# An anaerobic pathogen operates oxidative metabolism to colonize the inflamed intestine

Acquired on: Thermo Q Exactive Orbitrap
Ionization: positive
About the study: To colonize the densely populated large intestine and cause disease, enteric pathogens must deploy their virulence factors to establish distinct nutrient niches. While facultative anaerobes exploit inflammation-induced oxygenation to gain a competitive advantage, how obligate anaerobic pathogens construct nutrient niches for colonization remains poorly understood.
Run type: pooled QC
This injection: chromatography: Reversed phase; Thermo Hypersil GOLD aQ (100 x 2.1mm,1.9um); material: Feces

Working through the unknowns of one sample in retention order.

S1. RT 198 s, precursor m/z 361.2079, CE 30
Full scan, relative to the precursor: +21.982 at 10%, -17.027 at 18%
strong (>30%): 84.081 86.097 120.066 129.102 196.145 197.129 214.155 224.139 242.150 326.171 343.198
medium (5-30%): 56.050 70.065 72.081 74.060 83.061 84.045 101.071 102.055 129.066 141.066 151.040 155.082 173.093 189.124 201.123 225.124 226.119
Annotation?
Ion C15H29N4O6+, likely [M+H]+ of C15H28N4O6; structure open. (p = 0.95).
Annotated peaks: 56.050 = C3H6N+; 70.065 = C4H8N+; 72.081 = C4H10N+; 74.060 = C3H8NO+; 83.061 = C4H7N2+; 84.045 = C4H6NO+; 84.081 = C5H10N+; 86.097 = C5H12N+; 101.071 = C4H9N2O+; 102.055 = C4H8NO2+; 120.066 = C4H10NO3+; 129.066 = C5H9N2O2+; 129.102 = C6H13N2O+; 141.066 = C6H9N2O2+; 151.040 = C8H7O3+; 155.082 = C7H11N2O2+; 173.093 = C7H13N2O3+; 189.124 = C8H17N2O3+; 196.145 = C10H18N3O+; 197.129 = C10H17N2O2+; 201.123 = C9H17N2O3+; 214.155 = C10H20N3O2+; 224.139 = C11H18N3O2+; 225.124 = C11H17N2O3+; 226.119 = C10H16N3O3+; 242.150 = C11H20N3O3+; 326.171 = C15H24N3O5+; 343.198 = C15H27N4O5+
Structure candidates for C15H28N4O6 [M+H]+, most likely first: 11% Gln-Leu-Thr, CC(C)CC(NC(=O)C(N)CCC(N)=O)C(=O)NC(C(=O)O)C(C)O; 8% Gln-Ile-Thr, CCC(C)C(NC(=O)C(N)CCC(N)=O)C(=O)NC(C(=O)O)C(C)O; 81% not listed

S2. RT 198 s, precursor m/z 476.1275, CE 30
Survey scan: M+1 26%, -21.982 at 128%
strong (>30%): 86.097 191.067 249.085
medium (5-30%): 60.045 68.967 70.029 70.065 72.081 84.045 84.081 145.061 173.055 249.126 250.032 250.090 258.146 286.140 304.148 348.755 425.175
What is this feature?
Fragments with one fitting formula: 145.061 C5H9N2O3+, 86.097 C5H12N+, 84.081 C5H10N+, 84.045 C4H6NO+, 72.081 C4H10N+, 70.065 C4H8N+, 70.029 C3H4NO+, 60.045 C2H6NO+. Possible markers: 86.097 (leucine or isoleucine immonium).

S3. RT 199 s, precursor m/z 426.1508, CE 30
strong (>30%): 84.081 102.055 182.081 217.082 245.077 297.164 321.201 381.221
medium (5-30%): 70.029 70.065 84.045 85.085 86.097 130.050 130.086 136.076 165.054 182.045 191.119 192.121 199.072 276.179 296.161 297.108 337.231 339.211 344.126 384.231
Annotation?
Composition C18H24N3O9+; not identified further. (p = 1.00) The spectrum may be mixed.
Annotated peaks: 70.029 = C3H4NO+; 70.065 = C4H8N+; 84.045 = C4H6NO+; 84.081 = C5H10N+; 86.097 = C5H12N+; 102.055 = C4H8NO2+; 130.050 = C5H8NO3+; 130.086 = C6H12NO2+; 136.076 = C8H10NO+; 165.054 = C9H9O3+; 182.045 = C8H8NO4+; 182.081 = C9H12NO3+; 191.119 = C11H15N2O+; 199.072 = C8H11N2O4+; 217.082 = C8H13N2O5+; 245.077 = C9H13N2O6+; 296.161 = C14H22N3O4+; 297.108 = C13H17N2O6+

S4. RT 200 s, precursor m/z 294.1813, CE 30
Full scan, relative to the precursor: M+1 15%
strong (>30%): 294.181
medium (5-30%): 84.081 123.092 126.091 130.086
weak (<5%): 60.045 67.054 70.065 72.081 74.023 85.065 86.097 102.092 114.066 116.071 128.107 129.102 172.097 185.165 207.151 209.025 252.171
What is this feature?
Best ion formula, uncertain: C15H24N3O3+. Likely class: Carboxylic acids and derivatives. (p = 0.71).
Annotated peaks: 60.045 = C2H6NO+; 67.054 = C5H7+; 70.065 = C4H8N+; 72.081 = C4H10N+; 84.081 = C5H10N+; 85.065 = C5H9O+; 86.097 = C5H12N+; 102.092 = C5H12NO+; 114.066 = C4H8N3O+; 123.092 = C7H11N2+; 126.091 = C7H12NO+; 129.102 = C6H13N2O+; 130.086 = C6H12NO2+; 172.097 = C8H14NO3+; 294.181 = C15H24N3O3+ (precursor)
Structure candidates for C15H24N3O3 [M]+, most likely first: 14% CC(=O)NC(CCCC[n+]1ccc(N(C)C)cc1)C(=O)O (in silico); 86% not listed

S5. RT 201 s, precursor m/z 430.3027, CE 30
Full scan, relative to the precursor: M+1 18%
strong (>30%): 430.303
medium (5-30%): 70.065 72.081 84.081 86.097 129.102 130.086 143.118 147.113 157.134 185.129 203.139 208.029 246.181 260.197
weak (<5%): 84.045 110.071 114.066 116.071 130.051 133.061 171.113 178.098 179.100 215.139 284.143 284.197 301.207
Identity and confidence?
[M+H]+ of C20H39N5O5; a weak lead is CCC(C)C(N)C(=O)NC(C(=O)NC(C)C(=O)NC(CCCCN)C(=O)O)C(C)C or something close to it. Likely class: Polypeptides. (p = 0.52).
Annotated peaks: 70.065 = C4H8N+; 72.081 = C4H10N+; 84.045 = C4H6NO+; 84.081 = C5H10N+; 86.097 = C5H12N+; 110.071 = C5H8N3+; 114.066 = C4H8N3O+; 116.071 = C5H10NO2+; 129.102 = C6H13N2O+; 130.051 = C5H8NO3+; 130.086 = C6H12NO2+; 133.061 = C4H9N2O3+; 143.118 = C7H15N2O+; 147.113 = C6H15N2O2+; 157.134 = C8H17N2O+; 171.113 = C8H15N2O2+; 178.098 = C9H12N3O+; 185.129 = C9H17N2O2+; 203.139 = C9H19N2O3+; 215.139 = C10H19N2O3+; 246.181 = C11H24N3O3+; 260.197 = C12H26N3O3+; 284.197 = C14H26N3O3+; 430.303 = C20H40N5O5+ (precursor)

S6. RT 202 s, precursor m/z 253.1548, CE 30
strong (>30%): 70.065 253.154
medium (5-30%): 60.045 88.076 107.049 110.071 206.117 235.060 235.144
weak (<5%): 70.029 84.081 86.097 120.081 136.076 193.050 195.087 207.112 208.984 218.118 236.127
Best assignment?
Ion C13H21N2O3+, likely [M+H]+ of C13H20N2O3; structure open. (p = 0.74) The spectrum may be mixed.
Annotated peaks: 60.045 = C2H6NO+; 70.029 = C3H4NO+; 70.065 = C4H8N+; 84.081 = C5H10N+; 88.076 = C4H10NO+; 107.049 = C7H7O+; 120.081 = C8H10N+; 206.117 = C12H16NO2+; 235.144 = C13H19N2O2+; 236.127 = C13H18NO3+; 253.154 = C13H21N2O3+ (precursor)
Structure candidates for C13H20N2O3 [M+H]+, most likely first: 13% NCCC(O)CNC(=O)CCc1ccc(O)cc1 (in silico); 87% not listed

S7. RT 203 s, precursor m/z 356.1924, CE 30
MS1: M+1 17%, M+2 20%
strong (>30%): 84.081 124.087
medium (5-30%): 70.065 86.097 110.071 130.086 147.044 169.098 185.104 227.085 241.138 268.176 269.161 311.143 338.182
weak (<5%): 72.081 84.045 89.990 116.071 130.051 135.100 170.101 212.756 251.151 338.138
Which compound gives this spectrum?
Formula candidates: C21H24F2N3+ (55% of fragment height); C15H26N5O5+ (83% of fragment height). Mass differences fit H2O to 338.182. Fragments with one fitting formula: 169.098 C8H13N2O2+, 130.086 C6H12NO2+, 124.087 C6H10N3+, 110.071 C5H8N3+, 86.097 C5H12N+, 84.081 C5H10N+, 70.065 C4H8N+. Possible markers: 84.081 (lysine or pipecolate immonium), 70.065 (proline immonium).

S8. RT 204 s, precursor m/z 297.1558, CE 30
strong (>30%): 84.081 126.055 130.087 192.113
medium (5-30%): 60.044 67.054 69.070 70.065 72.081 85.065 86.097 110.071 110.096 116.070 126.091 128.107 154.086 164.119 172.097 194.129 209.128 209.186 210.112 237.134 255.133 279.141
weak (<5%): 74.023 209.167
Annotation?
Ion C13H21N4O4+, likely [M+H]+ of C13H20N4O4; structure open. Likely class: Carboxylic acids and derivatives. (p = 0.90) The spectrum may be mixed.
Annotated peaks: 60.044 = C2H6NO+; 67.054 = C5H7+; 69.070 = C5H9+; 70.065 = C4H8N+; 72.081 = C4H10N+; 74.023 = C2H4NO2+; 84.081 = C5H10N+; 85.065 = C5H9O+; 86.097 = C5H12N+; 110.071 = C5H8N3+; 110.096 = C7H12N+; 116.070 = C5H10NO2+; 126.055 = C6H8NO2+; 126.091 = C7H12NO+; 128.107 = C7H14NO+; 130.087 = C6H12NO2+; 154.086 = C8H12NO2+; 164.119 = C9H14N3+; 172.097 = C8H14NO3+; 192.113 = C10H14N3O+; 194.129 = C10H16N3O+; 209.128 = C11H17N2O2+; 255.133 = C12H19N2O4+

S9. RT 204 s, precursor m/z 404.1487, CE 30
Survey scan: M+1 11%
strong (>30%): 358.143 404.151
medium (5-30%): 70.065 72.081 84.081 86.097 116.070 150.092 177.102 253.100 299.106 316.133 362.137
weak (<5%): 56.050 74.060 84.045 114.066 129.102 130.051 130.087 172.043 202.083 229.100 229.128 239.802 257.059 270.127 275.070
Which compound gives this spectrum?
Formula candidates: C16H26N3O7S+ (90% of fragment height). If right, neutral C16H25N3O7S, [M+H]+. Under C16H26N3O7S+: fragment formulas: 362.137 C14H24N3O6S+, 358.143 C15H24N3O5S+, 316.133 C13H22N3O4S+, 299.106 C13H19N2O4S+, 275.070 C10H15N2O5S+, 270.127 C12H20N3O2S+, 257.059 C10H13N2O4S+, 253.100 C12H17N2O2S+, 229.100 C10H17N2O2S+, 202.083 C7H12N3O4+, 177.102 C10H13N2O+, 172.043 C7H10NO2S+, 150.092 C9H12NO+, 130.087 C6H12NO2+, 130.051 C5H8NO3+, 129.102 C6H13N2O+, 116.070 C5H10NO2+, 114.066 C4H8N3O+, 86.097 C5H12N+, 84.081 C5H10N+, 84.045 C4H6NO+, 74.060 C3H8NO+, 72.081 C4H10N+, 70.065 C4H8N+, 56.050 C3H6N+. Mass differences fit C2H2O to 362.137, CH2O2 to 358.143.

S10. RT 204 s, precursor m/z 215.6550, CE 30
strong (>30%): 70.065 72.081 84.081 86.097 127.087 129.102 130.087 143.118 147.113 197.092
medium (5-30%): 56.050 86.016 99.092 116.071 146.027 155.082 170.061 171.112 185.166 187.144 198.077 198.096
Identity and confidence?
Unknown. The spectrum may be mixed.

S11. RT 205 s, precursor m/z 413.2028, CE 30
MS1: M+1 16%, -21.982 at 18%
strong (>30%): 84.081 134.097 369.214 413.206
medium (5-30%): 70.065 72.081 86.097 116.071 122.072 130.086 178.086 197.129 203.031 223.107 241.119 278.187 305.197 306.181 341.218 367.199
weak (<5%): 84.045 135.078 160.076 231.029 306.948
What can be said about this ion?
Formula candidates: C18H29N4O7+ (100% of fragment height). If right, neutral C18H28N4O7, [M+H]+. Under C18H29N4O7+: fragment formulas: 369.214 C17H29N4O5+, 367.199 C17H27N4O5+, 341.218 C16H29N4O4+, 306.181 C16H24N3O3+, 278.187 C15H24N3O2+, 241.119 C11H17N2O4+, 223.107 C11H15N2O3+, 203.031 C6H7N2O6+, 197.129 C10H17N2O2+, 178.086 C10H12NO2+, 160.076 C10H10NO+, 134.097 C9H12N+, 130.086 C6H12NO2+, 122.072 C6H8N3+, 116.071 C5H10NO2+, 86.097 C5H12N+, 84.081 C5H10N+, 84.045 C4H6NO+, 72.081 C4H10N+, 70.065 C4H8N+. Mass differences fit CO2 to 369.214, CH2O2 to 367.199.

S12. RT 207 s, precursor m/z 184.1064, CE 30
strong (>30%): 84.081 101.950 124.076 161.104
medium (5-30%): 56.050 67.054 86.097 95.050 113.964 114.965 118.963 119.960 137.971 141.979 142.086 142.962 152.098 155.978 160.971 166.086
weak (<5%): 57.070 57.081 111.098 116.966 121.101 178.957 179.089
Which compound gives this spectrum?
Fragments with one fitting formula: 142.086 C7H12NO2+, 124.076 C7H10NO+, 86.097 C5H12N+, 84.081 C5H10N+, 67.054 C5H7+, 56.050 C3H6N+. Possible markers: 84.081 (lysine or pipecolate immonium).

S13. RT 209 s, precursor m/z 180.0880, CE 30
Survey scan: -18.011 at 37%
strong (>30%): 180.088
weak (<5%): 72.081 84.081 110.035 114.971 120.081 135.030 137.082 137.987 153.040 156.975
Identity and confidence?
Ion C7H10N5O+, likely [M+H]+ of C7H9N5O; structure open.

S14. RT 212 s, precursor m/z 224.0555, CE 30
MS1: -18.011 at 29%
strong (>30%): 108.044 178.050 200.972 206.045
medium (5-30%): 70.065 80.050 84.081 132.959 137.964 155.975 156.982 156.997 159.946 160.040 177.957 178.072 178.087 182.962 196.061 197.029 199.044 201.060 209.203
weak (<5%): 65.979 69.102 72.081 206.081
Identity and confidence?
Best ion formula, uncertain: C10H10NO5+. The call may need more than this one scan.

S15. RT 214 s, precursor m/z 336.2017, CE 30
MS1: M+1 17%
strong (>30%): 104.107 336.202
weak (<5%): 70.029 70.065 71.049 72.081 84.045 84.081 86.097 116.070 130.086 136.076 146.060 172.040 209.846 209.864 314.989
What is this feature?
Best ion formula, uncertain: C15H30NO7+. (p = 0.51).
Annotated peaks: 70.065 = C4H8N+; 71.049 = C4H7O+; 84.081 = C5H10N+; 86.097 = C5H12N+; 104.107 = C5H14NO+; 146.060 = C9H8NO+; 336.202 = C15H30NO7+ (precursor)

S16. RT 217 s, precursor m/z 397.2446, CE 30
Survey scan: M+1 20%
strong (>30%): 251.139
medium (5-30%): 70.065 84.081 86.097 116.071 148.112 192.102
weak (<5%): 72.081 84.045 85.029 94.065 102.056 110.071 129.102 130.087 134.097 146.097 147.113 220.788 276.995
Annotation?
Best ion formula, uncertain: C19H33N4O5+. (p = 0.51).
Annotated peaks: 70.065 = C4H8N+; 84.081 = C5H10N+; 86.097 = C5H12N+; 116.071 = C5H10NO2+; 148.112 = C10H14N+; 192.102 = C11H14NO2+; 251.139 = C13H19N2O3+

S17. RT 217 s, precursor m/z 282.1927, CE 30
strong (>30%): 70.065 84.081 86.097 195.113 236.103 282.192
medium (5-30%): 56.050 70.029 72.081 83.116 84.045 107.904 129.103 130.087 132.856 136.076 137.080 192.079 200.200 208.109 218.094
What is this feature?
Fragments with one fitting formula: 129.103 C6H13N2O+, 86.097 C5H12N+, 84.081 C5H10N+, 72.081 C4H10N+, 70.065 C4H8N+, 70.029 C3H4NO+, 56.050 C3H6N+. Possible markers: 86.097 (leucine or isoleucine immonium), 84.081 (lysine or pipecolate immonium), 70.065 (proline immonium). The spectrum may be mixed.

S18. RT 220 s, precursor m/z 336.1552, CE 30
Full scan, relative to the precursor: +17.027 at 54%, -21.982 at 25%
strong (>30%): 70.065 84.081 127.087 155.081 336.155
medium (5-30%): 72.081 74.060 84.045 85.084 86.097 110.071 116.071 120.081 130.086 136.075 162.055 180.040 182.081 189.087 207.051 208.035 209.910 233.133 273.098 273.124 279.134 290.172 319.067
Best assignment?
[M+H]+ of C16H21N3O5; a weak lead is Gly-Pro-Tyr, NCC(=O)N1CCCC1C(=O)NC(Cc1ccc(O)cc1)C(=O)O or something close to it. (p = 0.52).
Annotated peaks: 70.065 = C4H8N+; 72.081 = C4H10N+; 74.060 = C3H8NO+; 84.045 = C4H6NO+; 84.081 = C5H10N+; 86.097 = C5H12N+; 110.071 = C5H8N3+; 116.071 = C5H10NO2+; 120.081 = C8H10N+; 127.087 = C6H11N2O+; 130.086 = C6H12NO2+; 136.075 = C8H10NO+; 155.081 = C7H11N2O2+; 162.055 = C9H8NO2+; 180.040 = C7H6N3O3+; 182.081 = C9H12NO3+; 189.087 = C7H13N2O4+; 208.035 = C8H6N3O4+; 273.124 = C15H17N2O3+; 279.134 = C14H19N2O4+; 336.155 = C16H22N3O5+ (precursor)
Structure candidates for C16H21N3O5 [M+H]+, most likely first: 52% Gly-Pro-Tyr, NCC(=O)N1CCCC1C(=O)NC(Cc1ccc(O)cc1)C(=O)O; 48% not listed

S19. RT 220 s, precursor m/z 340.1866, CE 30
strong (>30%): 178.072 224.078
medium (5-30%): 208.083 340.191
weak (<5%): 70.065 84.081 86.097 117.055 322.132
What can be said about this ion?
Best ion formula, uncertain: C16H26N3O5+. This ion alone may not settle the call. The spectrum may be mixed.
